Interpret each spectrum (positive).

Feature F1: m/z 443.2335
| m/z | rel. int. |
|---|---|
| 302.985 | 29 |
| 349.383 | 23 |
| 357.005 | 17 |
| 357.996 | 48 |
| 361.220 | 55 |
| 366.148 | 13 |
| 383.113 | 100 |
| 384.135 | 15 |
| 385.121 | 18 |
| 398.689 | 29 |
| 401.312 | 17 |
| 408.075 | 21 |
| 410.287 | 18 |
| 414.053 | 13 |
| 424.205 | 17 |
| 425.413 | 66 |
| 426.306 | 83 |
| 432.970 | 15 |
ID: Ion formula probably C28H31N2O3+. Much of the strong signal is not assigned to this ion. Eluted at 209 s.

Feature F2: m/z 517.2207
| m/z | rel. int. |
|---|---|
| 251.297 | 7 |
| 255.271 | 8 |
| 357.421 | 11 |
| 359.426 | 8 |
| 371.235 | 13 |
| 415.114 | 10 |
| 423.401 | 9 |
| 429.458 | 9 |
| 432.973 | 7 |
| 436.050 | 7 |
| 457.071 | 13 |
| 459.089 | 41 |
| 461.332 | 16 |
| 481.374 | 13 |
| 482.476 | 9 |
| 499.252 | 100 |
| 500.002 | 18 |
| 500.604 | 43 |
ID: The ion is C29H34NaO7+. This ion alone may not settle the call. Much of the strong signal is not assigned to this ion. Eluted at 195 s.

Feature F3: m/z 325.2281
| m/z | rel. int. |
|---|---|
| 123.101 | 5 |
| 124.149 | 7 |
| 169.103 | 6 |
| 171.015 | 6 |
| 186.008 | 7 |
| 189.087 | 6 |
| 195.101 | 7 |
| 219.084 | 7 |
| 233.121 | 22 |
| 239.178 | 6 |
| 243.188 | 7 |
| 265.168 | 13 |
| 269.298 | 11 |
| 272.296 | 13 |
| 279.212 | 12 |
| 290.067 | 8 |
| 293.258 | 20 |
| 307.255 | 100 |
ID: The ion is C21H29N2O+. A better scan would help confirm this. Much of the strong signal is not assigned to this ion. Eluted at 191 s.

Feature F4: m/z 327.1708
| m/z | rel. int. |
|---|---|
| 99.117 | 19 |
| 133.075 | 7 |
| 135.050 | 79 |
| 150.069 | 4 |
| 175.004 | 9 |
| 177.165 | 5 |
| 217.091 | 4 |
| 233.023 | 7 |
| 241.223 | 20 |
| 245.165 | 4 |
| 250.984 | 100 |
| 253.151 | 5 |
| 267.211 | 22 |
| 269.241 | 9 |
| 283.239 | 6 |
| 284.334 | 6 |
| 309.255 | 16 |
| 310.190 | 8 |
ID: Ion formula probably C19H23N2O3+. Much of the strong signal is not assigned to this ion. Eluted at 185 s.

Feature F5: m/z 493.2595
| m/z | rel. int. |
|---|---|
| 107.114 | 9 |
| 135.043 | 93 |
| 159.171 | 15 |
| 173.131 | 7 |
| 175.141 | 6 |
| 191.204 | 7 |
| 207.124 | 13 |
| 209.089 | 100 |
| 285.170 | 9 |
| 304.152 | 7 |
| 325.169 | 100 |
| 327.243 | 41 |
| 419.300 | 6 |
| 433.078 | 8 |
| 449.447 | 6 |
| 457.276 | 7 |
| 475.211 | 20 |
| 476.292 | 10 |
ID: The ion is C30H37O6+. A better scan would help confirm this. Much of the strong signal is not assigned to this ion. Eluted at 195 s.

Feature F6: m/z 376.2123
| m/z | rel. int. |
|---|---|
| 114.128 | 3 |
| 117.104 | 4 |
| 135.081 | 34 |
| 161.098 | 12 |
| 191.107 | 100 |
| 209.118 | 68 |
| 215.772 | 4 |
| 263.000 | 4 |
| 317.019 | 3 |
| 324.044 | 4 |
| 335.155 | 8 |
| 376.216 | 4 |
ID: Likely Bisphenol A (2,3-dihydroxypropyl) glycidyl ether, CC(C)(c1ccc(OCC(O)CO)cc1)c1ccc(OCC2CO2)cc1 (C21H26O5, [M+NH4]+). Likely class: Benzene and substituted derivatives. Eluted at 198 s.
Ranked candidates for C21H26O5 [M+NH4]+: Bisphenol A (2,3-dihydroxypropyl) glycidyl ether, CC(C)(c1ccc(OCC(O)CO)cc1)c1ccc(OCC2CO2)cc1 (0.88) | not listed (0.12)
Peaks: 135.081 = C9H11O+ | 191.107 = C12H15O2+ | 209.118 = C12H17O3+ | 376.216 = C21H30NO5+ precursor

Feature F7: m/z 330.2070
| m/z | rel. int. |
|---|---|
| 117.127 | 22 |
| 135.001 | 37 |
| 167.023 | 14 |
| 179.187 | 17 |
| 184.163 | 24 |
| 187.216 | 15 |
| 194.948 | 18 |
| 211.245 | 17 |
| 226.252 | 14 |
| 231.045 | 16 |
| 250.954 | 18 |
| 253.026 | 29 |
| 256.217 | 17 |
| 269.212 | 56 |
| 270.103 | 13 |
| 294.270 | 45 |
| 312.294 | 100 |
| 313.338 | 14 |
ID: Ion formula probably C20H28NO3+. A better scan would help confirm this. Much of the strong signal is not assigned to this ion. Eluted at 187 s.

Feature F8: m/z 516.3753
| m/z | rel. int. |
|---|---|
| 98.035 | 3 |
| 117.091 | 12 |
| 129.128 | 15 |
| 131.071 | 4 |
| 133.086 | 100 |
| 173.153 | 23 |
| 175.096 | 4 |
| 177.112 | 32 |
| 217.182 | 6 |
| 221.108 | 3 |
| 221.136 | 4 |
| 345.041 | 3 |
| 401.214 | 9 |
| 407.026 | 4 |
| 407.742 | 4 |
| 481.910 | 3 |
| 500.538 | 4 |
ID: Tentatively CCCCCCOCCOCCOCCOCCOCCOCCOCCOCCOCCO (C24H50O10, [M+NH4]+). Likely class: Organooxygen compounds. Eluted at 206 s.
Ranked candidates for C24H50O10 [M+NH4]+: CCCCCCOCCOCCOCCOCCOCCOCCOCCOCCOCCO (0.61) | CCC(C)CCOCCOCCOCCOCCOCCOCCOCCOCCOCCO (in silico) (0.03) | not listed (0.36)
Peaks: 117.091 = C6H13O2+ | 129.128 = C8H17O+ | 131.071 = C6H11O3+ | 133.086 = C6H13O3+ | 173.153 = C10H21O2+ | 177.112 = C8H17O4+

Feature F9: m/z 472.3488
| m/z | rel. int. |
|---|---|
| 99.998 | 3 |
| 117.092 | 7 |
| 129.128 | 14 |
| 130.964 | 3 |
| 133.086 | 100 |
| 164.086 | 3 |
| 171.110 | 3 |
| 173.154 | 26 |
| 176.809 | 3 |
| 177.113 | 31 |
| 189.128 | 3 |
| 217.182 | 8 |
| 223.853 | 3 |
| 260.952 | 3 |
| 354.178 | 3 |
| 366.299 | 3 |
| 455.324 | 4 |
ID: Tentatively CCCCCCOCCOCCOCCOCCOCCOCCOCCOCCO (C22H46O9, [M+NH4]+). Likely class: Organooxygen compounds. Eluted at 208 s.
Ranked candidates for C22H46O9 [M+NH4]+: CCCCCCOCCOCCOCCOCCOCCOCCOCCOCCO (0.64) | CCC(C)CCOCCOCCOCCOCCOCCOCCOCCOCCO (0.08) | not listed (0.28)
Peaks: 117.092 = C6H13O2+ | 129.128 = C8H17O+ | 133.086 = C6H13O3+ | 173.154 = C10H21O2+ | 177.113 = C8H17O4+

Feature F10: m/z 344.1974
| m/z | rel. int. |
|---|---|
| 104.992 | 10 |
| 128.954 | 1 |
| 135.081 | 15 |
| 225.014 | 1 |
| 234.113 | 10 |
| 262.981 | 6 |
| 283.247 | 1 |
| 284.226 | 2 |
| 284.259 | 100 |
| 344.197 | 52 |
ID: Ion formula probably C19H26N3O3+. This ion alone may not settle the call. Much of the strong signal is not assigned to this ion. Eluted at 185 s.

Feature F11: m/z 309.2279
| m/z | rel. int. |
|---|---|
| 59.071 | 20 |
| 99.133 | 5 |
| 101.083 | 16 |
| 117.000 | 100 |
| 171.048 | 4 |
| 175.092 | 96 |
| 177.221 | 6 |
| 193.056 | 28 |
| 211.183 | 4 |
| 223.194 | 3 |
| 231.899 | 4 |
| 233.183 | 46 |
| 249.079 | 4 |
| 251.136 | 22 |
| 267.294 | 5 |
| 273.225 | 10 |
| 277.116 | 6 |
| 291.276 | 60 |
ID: Ion formula probably C15H33O6+. A better scan would help confirm this. Much of the strong signal is not assigned to this ion. Eluted at 180 s.

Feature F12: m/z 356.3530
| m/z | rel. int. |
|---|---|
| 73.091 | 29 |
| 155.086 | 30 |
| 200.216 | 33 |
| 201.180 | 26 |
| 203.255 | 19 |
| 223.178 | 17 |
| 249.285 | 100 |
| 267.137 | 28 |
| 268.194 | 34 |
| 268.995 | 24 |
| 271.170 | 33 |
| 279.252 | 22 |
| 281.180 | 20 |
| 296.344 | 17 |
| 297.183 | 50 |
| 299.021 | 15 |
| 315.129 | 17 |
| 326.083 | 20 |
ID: Ion formula probably C22H46NO2+. Much of the strong signal is not assigned to this ion. Eluted at 211 s.

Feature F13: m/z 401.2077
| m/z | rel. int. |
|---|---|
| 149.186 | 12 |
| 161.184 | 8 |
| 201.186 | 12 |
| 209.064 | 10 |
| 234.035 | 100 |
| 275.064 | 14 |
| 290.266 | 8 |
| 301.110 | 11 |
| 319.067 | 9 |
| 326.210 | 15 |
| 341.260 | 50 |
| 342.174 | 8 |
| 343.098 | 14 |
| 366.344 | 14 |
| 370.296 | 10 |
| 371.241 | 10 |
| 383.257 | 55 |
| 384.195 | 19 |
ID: Ion formula probably C22H29N2O5+. A better scan would help confirm this. Much of the strong signal is not assigned to this ion. Eluted at 178 s.

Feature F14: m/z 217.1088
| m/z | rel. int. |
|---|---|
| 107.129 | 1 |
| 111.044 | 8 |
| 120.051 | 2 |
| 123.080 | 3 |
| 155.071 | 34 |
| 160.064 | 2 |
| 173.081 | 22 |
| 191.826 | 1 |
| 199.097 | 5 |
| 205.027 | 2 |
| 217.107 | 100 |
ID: Small ions: 155.071 C8H11O3+, 123.080 C8H11O+, 111.044 C6H7O2+. Eluted at 183 s.

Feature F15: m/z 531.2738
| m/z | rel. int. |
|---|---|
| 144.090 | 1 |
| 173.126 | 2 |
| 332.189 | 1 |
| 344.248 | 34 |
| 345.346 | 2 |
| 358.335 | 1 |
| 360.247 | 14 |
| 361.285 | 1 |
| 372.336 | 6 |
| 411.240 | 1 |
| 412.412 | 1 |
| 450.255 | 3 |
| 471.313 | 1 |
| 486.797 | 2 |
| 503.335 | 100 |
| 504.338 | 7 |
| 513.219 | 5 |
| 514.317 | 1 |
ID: The ion is C30H31N10+. A better scan would help confirm this. Much of the strong signal is not assigned to this ion. Eluted at 198 s.

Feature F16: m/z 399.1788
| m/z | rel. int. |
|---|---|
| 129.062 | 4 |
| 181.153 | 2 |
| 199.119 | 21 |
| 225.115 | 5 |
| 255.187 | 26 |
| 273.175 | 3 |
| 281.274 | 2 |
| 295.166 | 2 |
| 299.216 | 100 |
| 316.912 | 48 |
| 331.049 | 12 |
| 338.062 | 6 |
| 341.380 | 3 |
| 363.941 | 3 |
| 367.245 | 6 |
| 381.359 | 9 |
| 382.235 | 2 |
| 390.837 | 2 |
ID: Ion formula probably C21H28NaO6+. A better scan would help confirm this. Much of the strong signal is not assigned to this ion. Eluted at 165 s.

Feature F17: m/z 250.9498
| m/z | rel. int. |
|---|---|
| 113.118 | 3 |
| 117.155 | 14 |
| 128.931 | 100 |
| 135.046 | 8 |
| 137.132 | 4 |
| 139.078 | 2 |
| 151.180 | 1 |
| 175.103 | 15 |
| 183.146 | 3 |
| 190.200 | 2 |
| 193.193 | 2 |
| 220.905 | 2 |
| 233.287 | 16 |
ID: Ion formula probably C7H2Cl2N4NaO+. A better scan would help confirm this. Much of the strong signal is not assigned to this ion. Eluted at 166 s.

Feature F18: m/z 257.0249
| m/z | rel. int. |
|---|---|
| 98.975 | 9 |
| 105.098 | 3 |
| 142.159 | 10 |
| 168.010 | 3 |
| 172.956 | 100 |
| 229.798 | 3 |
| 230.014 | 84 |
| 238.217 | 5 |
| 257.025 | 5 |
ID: Likely formula C11H10Cl2N2O ([M+H]+, ion C11H11Cl2N2O+). Likely class: Benzene and substituted derivatives. A better scan would help confirm this. Eluted at 199 s.
Peaks: 98.975 = C3ClN2+ | 172.956 = C7H3Cl2O+ (loss of C4H8N2) | 230.014 = C10H10Cl2NO+ (loss of HCN) | 257.025 = C11H11Cl2N2O+ precursor

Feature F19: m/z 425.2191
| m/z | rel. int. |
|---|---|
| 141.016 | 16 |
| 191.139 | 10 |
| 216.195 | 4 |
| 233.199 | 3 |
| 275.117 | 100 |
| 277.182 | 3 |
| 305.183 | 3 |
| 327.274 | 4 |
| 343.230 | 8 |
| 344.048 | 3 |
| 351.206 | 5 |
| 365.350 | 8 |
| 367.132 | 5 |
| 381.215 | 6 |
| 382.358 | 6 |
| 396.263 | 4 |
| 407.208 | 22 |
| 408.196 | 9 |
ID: Likely formula C23H28N4O4 ([M+H]+, ion C23H29N4O4+). Eluted at 187 s.

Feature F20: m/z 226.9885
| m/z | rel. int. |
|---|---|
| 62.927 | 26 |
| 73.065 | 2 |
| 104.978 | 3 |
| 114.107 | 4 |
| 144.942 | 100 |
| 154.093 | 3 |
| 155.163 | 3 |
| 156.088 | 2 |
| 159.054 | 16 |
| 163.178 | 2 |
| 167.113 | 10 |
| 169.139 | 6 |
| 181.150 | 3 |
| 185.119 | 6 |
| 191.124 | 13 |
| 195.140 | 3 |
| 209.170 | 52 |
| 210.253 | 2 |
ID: Probably not a sample metabolite as such: salt cluster ion, C4H7O5Na4+. A better scan would help confirm this. Eluted at 162 s.

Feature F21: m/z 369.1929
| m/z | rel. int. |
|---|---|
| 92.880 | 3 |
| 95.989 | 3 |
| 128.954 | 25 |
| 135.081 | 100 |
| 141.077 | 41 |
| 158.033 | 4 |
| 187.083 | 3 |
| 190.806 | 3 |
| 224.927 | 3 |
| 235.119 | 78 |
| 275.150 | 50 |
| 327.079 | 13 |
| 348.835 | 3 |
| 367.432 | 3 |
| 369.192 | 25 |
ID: Ion formula probably C20H25N4O3+. Eluted at 176 s.
Peaks: 135.081 = C9H11O+ | 141.077 = C5H9N4O+ | 235.119 = C11H15N4O2+ | 275.150 = C14H19N4O2+ (loss of C6H6O) | 369.192 = C20H25N4O3+ precursor

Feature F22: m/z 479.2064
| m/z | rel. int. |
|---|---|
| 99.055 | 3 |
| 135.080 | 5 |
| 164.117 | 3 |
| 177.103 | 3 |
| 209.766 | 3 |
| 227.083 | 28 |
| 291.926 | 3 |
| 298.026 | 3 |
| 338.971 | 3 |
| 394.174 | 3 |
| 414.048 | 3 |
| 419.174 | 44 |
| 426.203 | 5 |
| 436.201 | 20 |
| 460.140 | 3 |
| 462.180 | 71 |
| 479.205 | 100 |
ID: Candidate ion formulas, none certain: C27H28N4NaO3+ (score 0.25, explains 75%). Neutral losses: NH3 to 462.180, HNCO to 436.201. Eluted at 190 s.

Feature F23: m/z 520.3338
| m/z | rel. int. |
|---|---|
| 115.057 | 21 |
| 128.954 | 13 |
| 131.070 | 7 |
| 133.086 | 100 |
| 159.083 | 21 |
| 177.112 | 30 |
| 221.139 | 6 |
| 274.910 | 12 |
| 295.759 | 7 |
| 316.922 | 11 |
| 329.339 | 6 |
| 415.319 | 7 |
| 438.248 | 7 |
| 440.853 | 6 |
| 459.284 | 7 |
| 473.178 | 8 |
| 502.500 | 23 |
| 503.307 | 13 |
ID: Likely undecaethylene glycol, OCCOCCOCCOCCOCCOCCOCCOCCOCCOCCOCCO (C22H46O12, [M+NH4]+). A better scan would help confirm this. Eluted at 158 s.
Ranked candidates for C22H46O12 [M+NH4]+: undecaethylene glycol, OCCOCCOCCOCCOCCOCCOCCOCCOCCOCCOCCO (0.71) | CCOC(O)COCCOCCOCCOCCOCCOCCOCCOCCOCCO (0.06) | not listed (0.23)
Peaks: 131.070 = C6H11O3+ | 133.086 = C6H13O3+ | 177.112 = C8H17O4+ | 221.139 = C10H21O5+ | 503.307 = C22H47O12+ (loss of NH3)

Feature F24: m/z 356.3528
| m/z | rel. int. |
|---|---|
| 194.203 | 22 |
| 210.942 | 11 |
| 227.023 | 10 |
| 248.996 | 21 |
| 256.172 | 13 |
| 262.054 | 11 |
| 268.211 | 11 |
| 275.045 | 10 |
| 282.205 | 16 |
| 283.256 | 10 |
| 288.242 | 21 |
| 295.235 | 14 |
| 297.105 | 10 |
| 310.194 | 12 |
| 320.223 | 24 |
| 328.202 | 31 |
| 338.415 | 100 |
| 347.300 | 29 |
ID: Ion formula probably C22H46NO2+. Much of the strong signal is not assigned to this ion. Eluted at 182 s.

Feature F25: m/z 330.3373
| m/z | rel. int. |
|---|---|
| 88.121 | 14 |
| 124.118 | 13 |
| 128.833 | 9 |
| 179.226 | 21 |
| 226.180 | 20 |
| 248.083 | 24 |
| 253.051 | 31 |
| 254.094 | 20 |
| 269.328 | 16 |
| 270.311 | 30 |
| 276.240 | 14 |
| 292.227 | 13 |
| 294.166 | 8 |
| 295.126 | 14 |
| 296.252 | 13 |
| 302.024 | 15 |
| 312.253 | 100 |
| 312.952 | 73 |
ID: Ion formula probably C20H44NO2+. Much of the strong signal is not assigned to this ion. Eluted at 205 s.

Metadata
Species: Homo sapiens
Mass spectrometer: LTQ Orbitrap Velos
Treatment: viral protein orf10 plasmid
Time: 48 h
Strain: HEK293T
Material: cells
Dataset: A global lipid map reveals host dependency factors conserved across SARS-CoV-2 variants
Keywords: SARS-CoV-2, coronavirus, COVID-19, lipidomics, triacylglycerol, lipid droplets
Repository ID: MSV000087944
